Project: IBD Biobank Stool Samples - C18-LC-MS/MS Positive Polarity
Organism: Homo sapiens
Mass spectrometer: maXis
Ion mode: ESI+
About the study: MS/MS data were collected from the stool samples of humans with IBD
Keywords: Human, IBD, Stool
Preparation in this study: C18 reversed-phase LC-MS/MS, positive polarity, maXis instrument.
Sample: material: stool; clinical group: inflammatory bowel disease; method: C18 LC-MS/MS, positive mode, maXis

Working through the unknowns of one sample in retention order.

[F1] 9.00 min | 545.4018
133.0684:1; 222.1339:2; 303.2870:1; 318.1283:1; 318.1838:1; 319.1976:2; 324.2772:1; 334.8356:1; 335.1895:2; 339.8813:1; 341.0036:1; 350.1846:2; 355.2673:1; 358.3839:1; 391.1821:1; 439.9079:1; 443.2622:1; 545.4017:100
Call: Tentative composition C28H58NaO8+. This ion alone may not settle the call.

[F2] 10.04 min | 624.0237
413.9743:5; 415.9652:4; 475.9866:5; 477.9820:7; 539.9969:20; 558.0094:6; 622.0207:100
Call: Likely inorganic or metal-containing ion.

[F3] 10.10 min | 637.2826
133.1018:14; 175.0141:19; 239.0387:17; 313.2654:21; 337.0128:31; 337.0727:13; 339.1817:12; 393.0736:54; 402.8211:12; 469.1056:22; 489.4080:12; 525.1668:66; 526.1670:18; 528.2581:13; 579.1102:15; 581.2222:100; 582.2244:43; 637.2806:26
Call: Mass differences fit C4H8 to 581.2222. By mass alone: 133.1018 C10H13+.

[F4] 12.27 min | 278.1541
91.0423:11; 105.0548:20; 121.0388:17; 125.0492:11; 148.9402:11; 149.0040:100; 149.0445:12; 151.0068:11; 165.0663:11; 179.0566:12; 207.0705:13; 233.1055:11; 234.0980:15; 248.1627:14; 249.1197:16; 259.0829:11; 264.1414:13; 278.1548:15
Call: By mass alone: 105.0548 C4H9O3+.

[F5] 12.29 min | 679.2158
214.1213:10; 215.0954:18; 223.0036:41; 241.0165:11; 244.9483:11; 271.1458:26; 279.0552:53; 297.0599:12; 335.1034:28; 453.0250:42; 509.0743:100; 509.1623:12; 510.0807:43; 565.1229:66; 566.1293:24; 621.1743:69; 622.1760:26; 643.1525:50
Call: Candidate ion formulas, none certain: C27H39N2O18+, score 0.09.

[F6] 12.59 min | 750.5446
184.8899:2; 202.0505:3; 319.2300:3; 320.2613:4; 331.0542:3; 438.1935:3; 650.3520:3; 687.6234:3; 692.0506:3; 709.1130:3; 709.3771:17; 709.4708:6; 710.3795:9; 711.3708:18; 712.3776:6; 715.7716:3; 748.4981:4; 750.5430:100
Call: The ion is C41H77NNaO9+. This ion alone may not settle the call.

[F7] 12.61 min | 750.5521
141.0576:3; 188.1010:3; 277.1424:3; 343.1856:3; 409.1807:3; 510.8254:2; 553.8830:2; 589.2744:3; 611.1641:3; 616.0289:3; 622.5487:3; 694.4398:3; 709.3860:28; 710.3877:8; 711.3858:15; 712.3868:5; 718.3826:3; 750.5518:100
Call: The ion is C41H77NNaO9+. This ion alone may not settle the call.

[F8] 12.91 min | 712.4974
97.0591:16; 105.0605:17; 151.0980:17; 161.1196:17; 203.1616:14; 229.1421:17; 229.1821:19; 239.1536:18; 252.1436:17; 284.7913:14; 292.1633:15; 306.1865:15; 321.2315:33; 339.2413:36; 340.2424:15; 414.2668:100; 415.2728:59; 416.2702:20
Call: Not annotated.

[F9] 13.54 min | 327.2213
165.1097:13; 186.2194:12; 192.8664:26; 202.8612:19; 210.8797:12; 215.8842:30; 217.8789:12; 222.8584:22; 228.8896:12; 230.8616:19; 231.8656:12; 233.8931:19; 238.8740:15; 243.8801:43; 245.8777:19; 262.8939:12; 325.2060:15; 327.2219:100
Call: Unassigned.

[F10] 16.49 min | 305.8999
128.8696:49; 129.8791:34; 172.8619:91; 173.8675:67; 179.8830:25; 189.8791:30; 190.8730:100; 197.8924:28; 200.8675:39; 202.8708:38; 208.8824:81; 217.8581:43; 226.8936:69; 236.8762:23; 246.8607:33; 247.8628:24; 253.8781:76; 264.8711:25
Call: Likely inorganic or metal-containing ion. A better scan would help confirm this.
